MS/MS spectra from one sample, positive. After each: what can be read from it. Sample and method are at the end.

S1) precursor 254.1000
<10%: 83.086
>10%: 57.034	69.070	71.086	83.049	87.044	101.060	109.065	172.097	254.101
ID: Likely formula C10H17NO5 ([M+Na]+, ion C10H17NNaO5+). Likely class: Carboxylic acids and derivatives. This ion alone may not settle the call. RT = 1.7 min.
Peak assignments: 254.101 C10H17NNaO5+ (precursor); 172.097 C8H14NO3+; 109.065 C7H9O+; 101.060 C5H9O2+; 87.044 C4H7O2+; 83.086 C6H11+; 83.049 C5H7O+; 71.086 C5H11+; 69.070 C5H9+; 57.034 C3H5O+

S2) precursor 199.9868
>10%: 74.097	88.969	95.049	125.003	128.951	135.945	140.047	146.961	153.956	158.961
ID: Likely iron adduct ion: FeC5H8N2O3+. RT = 1.7 min

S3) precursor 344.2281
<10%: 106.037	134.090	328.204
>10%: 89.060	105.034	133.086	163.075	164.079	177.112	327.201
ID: Likely heptaethylene glycol, OCCOCCOCCOCCOCCOCCOCCO (C14H30O8, [M+NH4]+). Likely class: Organooxygen compounds. RT = 1.7 min.
Peak assignments: 327.201 C14H31O8+; 177.112 C8H17O4+ (piece *CCOCCOCCOCCO); 163.075 C10H11O2+; 133.086 C6H13O3+ (piece *CCOCCOCCO); 105.034 C7H5O+; 89.060 C4H9O2+ (piece *CCOCCO)
Candidates for C14H30O8 [M+NH4]+, with the chance of each: 0.89 heptaethylene glycol, OCCOCCOCCOCCOCCOCCOCCO; 0.11 other

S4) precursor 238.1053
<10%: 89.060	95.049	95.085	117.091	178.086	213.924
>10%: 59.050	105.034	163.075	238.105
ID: By mass alone: 95.085 C7H11+, 89.060 C4H9O2+, 59.050 C3H7O+. Often a marker: 89.060 (polyethylene glycol unit); isomers are possible. No formula scored well. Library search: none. RT = 1.7 min

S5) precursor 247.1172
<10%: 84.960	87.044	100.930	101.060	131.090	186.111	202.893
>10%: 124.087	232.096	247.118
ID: By mass alone: 101.060 C5H9O2+, 87.044 C4H7O2+. Candidate ion formulas, none certain: C12H15N4O2+ (74% of fragment height). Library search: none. RT = 1.7 min

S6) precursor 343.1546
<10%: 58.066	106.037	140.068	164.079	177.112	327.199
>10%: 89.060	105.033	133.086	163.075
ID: Tentatively Di(propylene glycol) dibenzoate, CC(COCC(C)OC(=O)c1ccccc1)OC(=O)c1ccccc1 (C20H22O5, [M+H]+). RT = 1.7 min.
Peak assignments: 163.075 C10H11O2+; 105.033 C7H5O+
Candidates for C20H22O5 [M+H]+, with the chance of each: 0.60 Di(propylene glycol) dibenzoate, CC(COCC(C)OC(=O)c1ccccc1)OC(=O)c1ccccc1; 0.11 2-(2-benzoyloxypropoxy)propyl benzoate, CC(COC(=O)c1ccccc1)OCC(C)OC(=O)c1ccccc1; 0.10 3-(3-benzoyloxypropoxy)propyl benzoate, O=C(OCCCOCCCOC(=O)c1ccccc1)c1ccccc1; 0.09 2-(1-benzoyloxypropan-2-yloxy)propyl benzoate, CC(COC(=O)c1ccccc1)OC(C)COC(=O)c1ccccc1; 0.10 other

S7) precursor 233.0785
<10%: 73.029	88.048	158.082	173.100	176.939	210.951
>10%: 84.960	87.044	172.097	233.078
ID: Ion formula probably C11H14NaO4+. A better scan would help confirm this. RT = 1.7 min.
Peak assignments: 233.078 C11H14NaO4+ (precursor); 87.044 C4H7O2+; 73.029 C3H5O2+

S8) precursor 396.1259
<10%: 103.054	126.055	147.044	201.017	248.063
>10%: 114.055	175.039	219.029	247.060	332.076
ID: By mass alone: 114.055 C5H8NO2+, 103.054 C8H7+. No formula scored well. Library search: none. RT = 1.7 min

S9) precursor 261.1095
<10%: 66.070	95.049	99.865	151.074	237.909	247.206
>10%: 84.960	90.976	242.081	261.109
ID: Ion formula probably C13H18NaO4+. This ion alone may not settle the call. RT = 1.7 min

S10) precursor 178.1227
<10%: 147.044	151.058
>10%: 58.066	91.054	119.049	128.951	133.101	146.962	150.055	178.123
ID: Likely formula C11H15NO ([M+H]+, ion C11H16NO+). RT = 1.7 min

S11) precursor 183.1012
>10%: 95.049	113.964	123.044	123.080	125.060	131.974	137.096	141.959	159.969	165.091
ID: Likely formula C10H14O3 ([M+H]+, ion C10H15O3+). RT = 1.7 min.
Peak assignments: 165.091 C10H13O2+; 137.096 C9H13O+; 125.060 C7H9O2+; 123.080 C8H11O+; 123.044 C7H7O2+; 95.049 C6H7O+

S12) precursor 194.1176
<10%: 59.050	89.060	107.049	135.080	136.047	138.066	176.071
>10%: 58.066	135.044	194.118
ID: Tentatively (4-carboxyphenyl)methyl-trimethylazanium, C[N+](C)(C)Cc1ccc(C(=O)O)cc1 or a related isomer (C11H16NO2, [M]+). RT = 1.7 min.
Peak assignments: 194.118 C11H16NO2+ (precursor); 135.044 C8H7O2+; 107.049 C7H7O+; 59.050 C3H7O+; 58.066 C3H8N+
Candidates for C11H16NO2 [M]+, with the chance of each: 0.39 (4-carboxyphenyl)methyl-trimethylazanium, C[N+](C)(C)Cc1ccc(C(=O)O)cc1; 0.06 (3-carboxyphenyl)methyl-trimethylazanium, C[N+](C)(C)Cc1cccc(C(=O)O)c1; 0.55 other

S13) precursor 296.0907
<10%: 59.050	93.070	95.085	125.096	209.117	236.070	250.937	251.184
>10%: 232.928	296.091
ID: Likely inorganic or metal-containing ion. A better scan would help confirm this. RT = 1.8 min

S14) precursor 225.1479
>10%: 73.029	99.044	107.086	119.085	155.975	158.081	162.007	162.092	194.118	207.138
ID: Ion formula probably C13H21O3+. Much of the strong signal is not assigned to this ion. RT = 1.8 min

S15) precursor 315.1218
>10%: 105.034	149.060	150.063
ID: Likely Diethylene glycol dibenzoate, O=C(OCCOCCOC(=O)c1ccccc1)c1ccccc1 (C18H18O5, [M+H]+). RT = 1.8 min.
Peak assignments: 149.060 C9H9O2+ (piece *CCOC(=O)c1ccccc1); 105.034 C7H5O+ benzoyl
Candidates for C18H18O5 [M+H]+, with the chance of each: 0.84 Diethylene glycol dibenzoate, O=C(OCCOCCOC(=O)c1ccccc1)c1ccccc1; 0.16 other

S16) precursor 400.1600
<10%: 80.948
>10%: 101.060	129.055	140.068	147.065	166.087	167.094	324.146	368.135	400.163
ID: Ion formula probably C18H26NO9+. RT = 1.8 min.
Peak assignments: 400.163 C18H26NO9+ (precursor); 368.135 C17H22NO8+; 324.146 C16H22NO6+; 167.094 C9H13NO2+•; 166.087 C9H12NO2+; 147.065 C6H11O4+; 129.055 C6H9O3+; 101.060 C5H9O2+

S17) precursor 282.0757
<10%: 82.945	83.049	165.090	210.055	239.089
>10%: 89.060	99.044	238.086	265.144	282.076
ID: Ion formula probably C16H12NO4+. RT = 1.8 min.
Peak assignments: 282.076 C16H12NO4+ (precursor); 238.086 C15H12NO2+; 210.055 C13H8NO2+

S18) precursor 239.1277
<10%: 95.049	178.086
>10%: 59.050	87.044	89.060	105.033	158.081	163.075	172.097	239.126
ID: Likely formula C13H18O4 ([M+H]+, ion C13H19O4+). Likely class: Benzene and substituted derivatives. RT = 1.8 min.
Peak assignments: 239.126 C13H19O4+ (precursor); 163.075 C10H11O2+; 105.033 C7H5O+; 95.049 C6H7O+; 89.060 C4H9O2+; 87.044 C4H7O2+; 59.050 C3H7O+

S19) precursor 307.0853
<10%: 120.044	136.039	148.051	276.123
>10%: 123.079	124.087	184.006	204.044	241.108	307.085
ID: Likely Cc1cc(C)nc(NS(=O)(=O)c2ccc(NC=O)cc2)n1 (C13H14N4O3S, [M+H]+). Likely class: Benzene and substituted derivatives. RT = 1.8 min.
Peak assignments: 307.085 C13H15N4O3S+ (precursor); 241.108 C13H13N4O+; 204.044 C6H10N3O3S+; 184.006 C7H6NO3S+ (piece *S(=O)(=O)c1ccc(NC=O)cc1); 148.051 C7H6N3O+; 136.039 C7H6NO2+; 124.087 C6H10N3+ (piece *Nc1nc(C)cc(C)n1); 123.079 C6H9N3+•; 120.044 C7H6NO+ (piece *c1ccc(NC=O)cc1)
Candidates for C13H14N4O3S [M+H]+, with the chance of each: 0.73 Cc1cc(C)nc(NS(=O)(=O)c2ccc(NC=O)cc2)n1; 0.27 other

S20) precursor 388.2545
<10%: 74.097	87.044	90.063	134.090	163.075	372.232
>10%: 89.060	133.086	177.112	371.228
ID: Tentatively Octaethylene glycol, OCCOCCOCCOCCOCCOCCOCCOCCO (C16H34O9, [M+NH4]+). Likely class: Organooxygen compounds. RT = 1.8 min.
Peak assignments: 371.228 C16H35O9+; 177.112 C8H17O4+; 163.075 C10H11O2+; 133.086 C6H13O3+; 89.060 C4H9O2+; 87.044 C4H7O2+
Candidates for C16H34O9 [M+NH4]+, with the chance of each: 0.52 Octaethylene glycol, OCCOCCOCCOCCOCCOCCOCCOCCO; 0.48 other

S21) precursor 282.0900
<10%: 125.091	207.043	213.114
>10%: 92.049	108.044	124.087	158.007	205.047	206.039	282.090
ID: Candidate ion formulas, none certain: C12H16N3O3S+ (87% of fragment height). The first would be C12H15N3O3S as [M+H]+. Assuming C12H16N3O3S+: main product ions: 206.039 C9H8N3OS+, 124.087 C6H10N3+, 108.044 C6H6NO+, 92.049 C6H6N+. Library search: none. RT = 1.8 min

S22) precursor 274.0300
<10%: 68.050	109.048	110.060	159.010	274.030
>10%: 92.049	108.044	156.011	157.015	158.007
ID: By mass alone: 92.049 C6H6N+, 68.050 C4H6N+. Candidate ion formulas, none certain: C11H13ClNO3S+ (76% of fragment height). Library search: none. RT = 1.9 min

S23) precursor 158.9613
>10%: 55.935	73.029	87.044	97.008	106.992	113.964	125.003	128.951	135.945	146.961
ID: Likely inorganic or metal-containing ion. RT = 1.9 min

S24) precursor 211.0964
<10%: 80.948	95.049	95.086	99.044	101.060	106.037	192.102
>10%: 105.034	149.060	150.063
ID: Tentatively 2-(2-Hydroxyethoxy)ethyl benzoate, O=C(OCCOCCO)c1ccccc1 or a related isomer (C11H14O4, [M+H]+). Likely class: Benzene and substituted derivatives. RT = 1.9 min.
Peak assignments: 149.060 C9H9O2+; 105.034 C7H5O+; 99.044 C5H7O2+; 95.049 C6H7O+
Candidates for C11H14O4 [M+H]+, with the chance of each: 0.44 2-(2-Hydroxyethoxy)ethyl benzoate, O=C(OCCOCCO)c1ccccc1; 0.56 other

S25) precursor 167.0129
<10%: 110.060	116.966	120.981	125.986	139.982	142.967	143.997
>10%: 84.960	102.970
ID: Likely inorganic or metal-containing ion. RT = 1.9 min

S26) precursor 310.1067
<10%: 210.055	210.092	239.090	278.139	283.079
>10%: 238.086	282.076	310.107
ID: Ion formula probably C18H16NO4+. RT = 1.9 min.
Peak assignments: 310.107 C18H16NO4+ (precursor); 282.076 C16H12NO4+; 238.086 C15H12NO2+; 210.055 C13H8NO2+

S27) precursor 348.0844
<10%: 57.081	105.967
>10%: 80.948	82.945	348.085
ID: Ion formula C18H15NNaO5+; adduct and structure open. This ion alone may not settle the call. RT = 2.0 min

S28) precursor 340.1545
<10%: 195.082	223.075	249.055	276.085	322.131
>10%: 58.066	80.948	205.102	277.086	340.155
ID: Ion formula C20H22NO4+; adduct and structure open. A better scan would help confirm this. RT = 2.0 min.
Peak assignments: 340.155 C20H22NO4+ (precursor); 277.086 C18H13O3+; 223.075 C15H11O2+; 205.102 C16H13+; 58.066 C3H8N+

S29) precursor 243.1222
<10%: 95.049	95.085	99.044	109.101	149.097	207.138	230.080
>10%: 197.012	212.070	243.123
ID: Ion formula C12H19O5+; adduct and structure open. A better scan would help confirm this. RT = 2.0 min

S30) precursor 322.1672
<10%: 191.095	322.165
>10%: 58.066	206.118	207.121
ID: Ion formula probably C17H24NO5+. RT = 2.0 min.
Peak assignments: 322.165 C17H24NO5+ (precursor); 206.118 C12H16NO2+; 58.066 C3H8N+

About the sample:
Organism or sample type: Homo sapiens
Instrument: Q Exactive
Run type: standard
Extract: ethanol-water (9:1)
Method: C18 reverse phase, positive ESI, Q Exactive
Tags: SEED, untargeted metabolomics, fecal
